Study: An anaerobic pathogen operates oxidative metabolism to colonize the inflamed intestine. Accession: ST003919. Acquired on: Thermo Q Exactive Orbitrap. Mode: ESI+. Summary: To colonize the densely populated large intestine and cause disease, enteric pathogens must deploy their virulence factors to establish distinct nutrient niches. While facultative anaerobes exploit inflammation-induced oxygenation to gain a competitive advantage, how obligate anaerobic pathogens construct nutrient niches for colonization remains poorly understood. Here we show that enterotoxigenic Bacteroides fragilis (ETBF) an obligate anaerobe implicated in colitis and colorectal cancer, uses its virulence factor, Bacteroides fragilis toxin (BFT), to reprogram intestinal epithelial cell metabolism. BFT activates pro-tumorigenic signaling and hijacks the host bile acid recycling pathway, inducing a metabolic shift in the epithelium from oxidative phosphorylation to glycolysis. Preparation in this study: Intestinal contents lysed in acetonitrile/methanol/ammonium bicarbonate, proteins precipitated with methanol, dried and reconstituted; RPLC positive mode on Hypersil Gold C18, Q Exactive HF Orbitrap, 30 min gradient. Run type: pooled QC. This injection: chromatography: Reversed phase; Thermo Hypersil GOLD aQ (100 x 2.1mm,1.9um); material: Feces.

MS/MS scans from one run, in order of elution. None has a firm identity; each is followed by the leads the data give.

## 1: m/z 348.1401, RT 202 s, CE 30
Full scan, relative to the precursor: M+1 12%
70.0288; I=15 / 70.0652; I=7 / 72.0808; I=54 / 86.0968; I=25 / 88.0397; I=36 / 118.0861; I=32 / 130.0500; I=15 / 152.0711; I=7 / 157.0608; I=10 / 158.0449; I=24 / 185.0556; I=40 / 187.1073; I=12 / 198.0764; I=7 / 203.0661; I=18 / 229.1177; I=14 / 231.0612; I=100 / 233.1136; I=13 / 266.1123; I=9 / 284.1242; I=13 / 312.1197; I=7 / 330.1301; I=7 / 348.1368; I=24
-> [M+H]+ of C13H21N3O8; a weak lead is Asp-Asp-Val, CC(C)C(NC(=O)C(CC(=O)O)NC(=O)C(N)CC(=O)O)C(=O)O or something close to it.
Peaks:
- 70.0288: C3H4NO+
- 70.0652: C4H8N+
- 72.0808: C4H10N+
- 86.0968: C5H12N+
- 88.0397: C3H6NO2+
- 118.0861: C5H12NO2+
- 130.0500: C5H8NO3+
- 152.0711: C8H10NO2+
- 157.0608: C6H9N2O3+
- 158.0449: C6H8NO4+
- 185.0556: C7H9N2O4+
- 187.1073: C8H15N2O3+
- 198.0764: C9H12NO4+
- 203.0661: C7H11N2O5+
- 229.1177: C10H17N2O4+
- 231.0612: C8H11N2O6+
- 233.1136: C9H17N2O5+
- 284.1242: C12H18N3O5+
- 312.1197: C13H18N3O6+
- 330.1301: C13H20N3O7+
- 348.1368: C13H22N3O8+ (precursor)
Ranked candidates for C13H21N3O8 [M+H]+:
- Asp-Asp-Val, CC(C)C(NC(=O)C(CC(=O)O)NC(=O)C(N)CC(=O)O)C(=O)O, p=0.28
- not listed, p=0.72

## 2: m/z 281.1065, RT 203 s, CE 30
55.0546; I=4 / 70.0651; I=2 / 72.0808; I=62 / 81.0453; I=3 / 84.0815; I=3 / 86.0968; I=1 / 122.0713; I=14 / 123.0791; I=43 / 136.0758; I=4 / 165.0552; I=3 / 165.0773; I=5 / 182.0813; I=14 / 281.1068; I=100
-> [M+H]+ of C12H16N4O2S; best candidate, uncertain: Cc1ncc(Cn2c(C)c(CCO)sc2=O)c(N)n1. The spectrum may be mixed.
Peaks:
- 55.0546: C4H7+
- 72.0808: C4H10N+
- 81.0453: C4H5N2+
- 84.0815: C5H10N+
- 122.0713: C6H8N3+
- 123.0791: C6H9N3+•
- 136.0758: C8H10NO+
- 165.0773: C7H9N4O+
- 281.1068: C12H17N4O2S+ (precursor)
Ranked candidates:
- Cc1ncc(Cn2c(C)c(CCO)sc2=O)c(N)n1 as [M+H]+, p=0.52
- Cc1ncc(C[n+]2csc(CCOO)c2C)c(N)n1 as [M]+, p=0.06
- CC1=C(CCO)S(=O)C=[N+]1Cc1cnc(C)nc1N as [M]+, p=0.04
- Cc1ncc(C[n+]2csc(C(O)CO)c2C)c(N)n1 as [M]+, p=0.03
- not listed, p=0.35

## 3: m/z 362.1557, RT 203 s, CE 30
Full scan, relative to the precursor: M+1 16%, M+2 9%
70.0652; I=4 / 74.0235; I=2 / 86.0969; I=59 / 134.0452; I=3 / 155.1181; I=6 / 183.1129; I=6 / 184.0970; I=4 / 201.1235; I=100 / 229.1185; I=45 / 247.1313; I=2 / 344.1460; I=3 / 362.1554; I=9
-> [M+H]+ of C14H23N3O8; a weak lead is Asp-Leu-Asp, CC(C)CC(NC(=O)C(N)CC(=O)O)C(=O)NC(CC(=O)O)C(=O)O or something close to it. Likely class: Peptidomimetics.
Peaks:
- 86.0969: C5H12N+
- 155.1181: C8H15N2O+
- 183.1129: C9H15N2O2+
- 184.0970: C9H14NO3+
- 201.1235: C9H17N2O3+
- 229.1185: C10H17N2O4+
- 362.1554: C14H24N3O8+ (precursor)
Ranked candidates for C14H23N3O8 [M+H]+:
- Asp-Ile-Asp, CCC(C)C(NC(=O)C(N)CC(=O)O)C(=O)NC(CC(=O)O)C(=O)O, p=0.10
- Asp-Leu-Asp, CC(C)CC(NC(=O)C(N)CC(=O)O)C(=O)NC(CC(=O)O)C(=O)O, p=0.08
- CC(C)CC(NC(=O)CC(N)C(=O)O)C(=O)NC(CC(=O)O)C(=O)O (in silico), p=0.04
- not listed, p=0.78

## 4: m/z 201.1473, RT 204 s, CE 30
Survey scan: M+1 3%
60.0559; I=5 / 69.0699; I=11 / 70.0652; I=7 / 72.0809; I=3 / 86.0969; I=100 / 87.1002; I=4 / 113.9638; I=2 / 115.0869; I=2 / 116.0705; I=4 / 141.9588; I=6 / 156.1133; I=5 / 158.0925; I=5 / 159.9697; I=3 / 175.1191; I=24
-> Small ions: 69.0699 C5H9+.

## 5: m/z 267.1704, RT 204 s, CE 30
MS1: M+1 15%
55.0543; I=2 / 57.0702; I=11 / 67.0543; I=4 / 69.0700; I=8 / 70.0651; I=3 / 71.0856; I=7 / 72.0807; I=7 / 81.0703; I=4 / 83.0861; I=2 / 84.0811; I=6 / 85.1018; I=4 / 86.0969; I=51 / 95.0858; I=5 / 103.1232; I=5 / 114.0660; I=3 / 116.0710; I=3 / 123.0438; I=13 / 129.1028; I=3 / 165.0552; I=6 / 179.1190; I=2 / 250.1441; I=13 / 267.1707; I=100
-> Likely N-(5-aminopentyl)-3-(3,4-dihydroxyphenyl)propanamide, NCCCCCNC(=O)CCc1ccc(O)c(O)c1 (C14H22N2O3, [M+H]+).
Peaks:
- 55.0543: C4H7+
- 57.0702: C4H9+
- 67.0543: C5H7+
- 69.0700: C5H9+
- 70.0651: C4H8N+
- 71.0856: C5H11+
- 72.0807: C4H10N+ (piece *CCCCN)
- 81.0703: C6H9+
- 83.0861: C6H11+
- 84.0811: C5H10N+
- 85.1018: C6H13+
- 86.0969: C5H12N+ (piece *CCCCCN)
- 95.0858: C7H11+
- 103.1232: C5H15N2+ (piece *NCCCCCN)
- 116.0710: C5H10NO2+
- 123.0438: C7H7O2+ (piece *Cc1ccc(O)c(O)c1)
- 129.1028: C6H13N2O+ (piece *C(=O)NCCCCCN)
- 165.0552: C9H9O3+ (piece *C(=O)CCc1ccc(O)c(O)c1)
- 179.1190: C10H15N2O+
- 250.1441: C14H20NO3+
- 267.1707: C14H23N2O3+ (precursor)
Ranked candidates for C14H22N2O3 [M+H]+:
- N-(5-aminopentyl)-3-(3,4-dihydroxyphenyl)propanamide, NCCCCCNC(=O)CCc1ccc(O)c(O)c1, p=0.81
- not listed, p=0.19

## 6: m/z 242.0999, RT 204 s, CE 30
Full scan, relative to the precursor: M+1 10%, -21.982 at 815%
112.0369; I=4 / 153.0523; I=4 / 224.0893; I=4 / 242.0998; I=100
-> Likely pantothenic acid, CC(C)(CO)C(O)C(=O)NCCC(=O)O (C9H17NO5, [M+Na]+).
Peaks:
- 112.0369: C3H7NNaO2+
- 153.0523: C6H10NaO3+
- 224.0893: C9H15NNaO4+
- 242.0998: C9H17NNaO5+ (precursor)
Ranked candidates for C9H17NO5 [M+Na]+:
- pantothenic acid, CC(C)(CO)C(O)C(=O)NCCC(=O)O, p=0.85
- not listed, p=0.15

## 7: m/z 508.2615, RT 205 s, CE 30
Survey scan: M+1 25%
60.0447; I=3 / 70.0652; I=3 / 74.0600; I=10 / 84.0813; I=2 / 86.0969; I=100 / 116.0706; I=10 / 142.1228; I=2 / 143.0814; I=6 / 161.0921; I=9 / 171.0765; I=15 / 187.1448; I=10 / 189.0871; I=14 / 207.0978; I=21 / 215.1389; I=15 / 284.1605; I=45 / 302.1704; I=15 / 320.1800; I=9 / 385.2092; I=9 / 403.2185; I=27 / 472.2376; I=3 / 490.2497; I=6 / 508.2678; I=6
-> Ion C20H38N5O10+, likely [M+H]+ of C20H37N5O10; structure open.
Peaks:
- 74.0600: C3H8NO+
- 86.0969: C5H12N+
- 116.0706: C5H10NO2+
- 143.0814: C6H11N2O2+
- 161.0921: C6H13N2O3+
- 171.0765: C7H11N2O3+
- 187.1448: C9H19N2O2+
- 189.0871: C7H13N2O4+
- 207.0978: C7H15N2O5+
- 215.1389: C10H19N2O3+
- 284.1605: C13H22N3O4+
- 302.1704: C13H24N3O5+
- 385.2092: C17H29N4O6+
- 403.2185: C17H31N4O7+
- 490.2497: C20H36N5O9+

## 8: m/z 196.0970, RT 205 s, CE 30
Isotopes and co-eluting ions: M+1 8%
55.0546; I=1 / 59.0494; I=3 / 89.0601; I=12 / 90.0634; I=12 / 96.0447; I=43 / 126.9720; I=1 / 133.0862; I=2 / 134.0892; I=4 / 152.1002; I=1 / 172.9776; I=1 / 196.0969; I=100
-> Tentative composition C10H14NO3+.
Peaks:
- 59.0494: C3H7O+
- 89.0601: C4H9O2+
- 96.0447: C5H6NO+
- 196.0969: C10H14NO3+ (precursor)
